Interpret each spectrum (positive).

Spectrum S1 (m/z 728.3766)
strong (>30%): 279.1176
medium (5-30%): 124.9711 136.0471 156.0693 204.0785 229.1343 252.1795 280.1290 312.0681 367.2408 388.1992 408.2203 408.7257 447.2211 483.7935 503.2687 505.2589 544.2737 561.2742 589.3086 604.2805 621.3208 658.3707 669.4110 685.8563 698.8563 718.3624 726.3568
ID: Candidate ion formulas, none certain: C36H59NO12P+ 0.20. RT = 191 s

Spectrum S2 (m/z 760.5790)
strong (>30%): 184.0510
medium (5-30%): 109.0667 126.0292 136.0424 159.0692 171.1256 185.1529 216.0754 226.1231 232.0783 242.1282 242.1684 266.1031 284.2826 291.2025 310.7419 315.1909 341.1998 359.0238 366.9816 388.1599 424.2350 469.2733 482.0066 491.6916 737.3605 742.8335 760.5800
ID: Best ion formula, uncertain: C42H83NO8P+. This scan alone may not settle the call. RT = 286 s

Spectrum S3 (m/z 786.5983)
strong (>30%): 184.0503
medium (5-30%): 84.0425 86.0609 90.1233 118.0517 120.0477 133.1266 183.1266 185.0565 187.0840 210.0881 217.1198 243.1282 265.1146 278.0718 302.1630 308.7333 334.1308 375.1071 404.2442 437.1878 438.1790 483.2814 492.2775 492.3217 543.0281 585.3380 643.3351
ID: By mass alone: 86.0609 C4H8NO+. RT = 299 s

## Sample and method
Sample origin: Homo sapiens
Mass spectrometer: maXis
Preparation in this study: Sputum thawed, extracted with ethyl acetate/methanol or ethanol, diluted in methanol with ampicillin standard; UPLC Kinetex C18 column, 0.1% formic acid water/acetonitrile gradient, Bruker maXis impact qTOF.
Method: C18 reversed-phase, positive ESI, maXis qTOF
Material: sputum
Title: Cross Sectional CF Sputum Samples
